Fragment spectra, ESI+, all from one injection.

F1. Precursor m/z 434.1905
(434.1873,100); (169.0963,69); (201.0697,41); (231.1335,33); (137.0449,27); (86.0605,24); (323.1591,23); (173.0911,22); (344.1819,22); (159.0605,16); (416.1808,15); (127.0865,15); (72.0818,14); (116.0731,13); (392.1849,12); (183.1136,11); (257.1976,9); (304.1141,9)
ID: Best ion formula, uncertain: C17H32N5O4S2+. A better scan would help confirm this. Eluted at 34 s.
Assigned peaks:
- 72.0818: C4H10N+
- 86.0605: C4H8NO+
- 127.0865: C6H11N2O+
- 137.0449: C5H13S2+
- 169.0963: C6H11N5O+•
- 183.1136: C9H15N2O2+
- 231.1335: C10H19N2O4+
- 257.1976: C12H25N4O2+
- 304.1141: C12H22N3O2S2+
- 344.1819: C16H30N3OS2+ (loss of CH2N2O3)
- 434.1873: C17H32N5O4S2+ (precursor)

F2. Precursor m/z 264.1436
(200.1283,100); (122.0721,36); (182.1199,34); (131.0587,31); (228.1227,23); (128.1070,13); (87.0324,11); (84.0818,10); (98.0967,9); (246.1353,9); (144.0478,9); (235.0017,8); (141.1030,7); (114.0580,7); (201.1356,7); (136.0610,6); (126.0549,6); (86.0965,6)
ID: Ion formula C11H22NO6+; adduct and structure open. A better scan would help confirm this. Eluted at 30 s.
Assigned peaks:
- 84.0818: C5H10N+
- 86.0965: C5H12N+
- 98.0967: C6H12N+
- 122.0721: C8H10O+•
- 126.0549: C6H8NO2+
- 128.1070: C7H14NO+
- 136.0610: C4H10NO4+
- 200.1283: C10H18NO3+ (loss of CH2O2 + H2O)
- 228.1227: C11H18NO4+ (loss of 2 H2O)

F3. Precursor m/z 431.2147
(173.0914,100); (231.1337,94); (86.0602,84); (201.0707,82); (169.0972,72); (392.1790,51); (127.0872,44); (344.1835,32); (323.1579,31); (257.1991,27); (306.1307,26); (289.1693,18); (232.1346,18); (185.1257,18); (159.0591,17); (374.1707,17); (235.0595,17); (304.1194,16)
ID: Likely formula C18H30N4O8 ([M+H]+, ion C18H31N4O8+). A better scan would help confirm this. Eluted at 36 s.
Assigned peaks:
- 86.0602: C4H8NO+
- 127.0872: C6H11N2O+
- 169.0972: C8H13N2O2+
- 173.0914: C7H13N2O3+
- 201.0707: C16H9+
- 231.1337: C10H19N2O4+
- 235.0595: C12H11O5+
- 304.1194: C16H18NO5+
- 306.1307: C11H20N3O7+
Chance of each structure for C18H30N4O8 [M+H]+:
- CC(C)C(NC(=O)C1CC(O)CN1C(=O)C1CC(O)CN1C(=O)C(N)CO)C(=O)O (in silico) (0.13)
- none of these (0.87)

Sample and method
Organism or sample type: Acinonyx jubatus
Acquired on: maXis
Method: C18 positive ESI maXis
Health: healthy
Treatment: original diet (Special Beef)
Material: feces
Data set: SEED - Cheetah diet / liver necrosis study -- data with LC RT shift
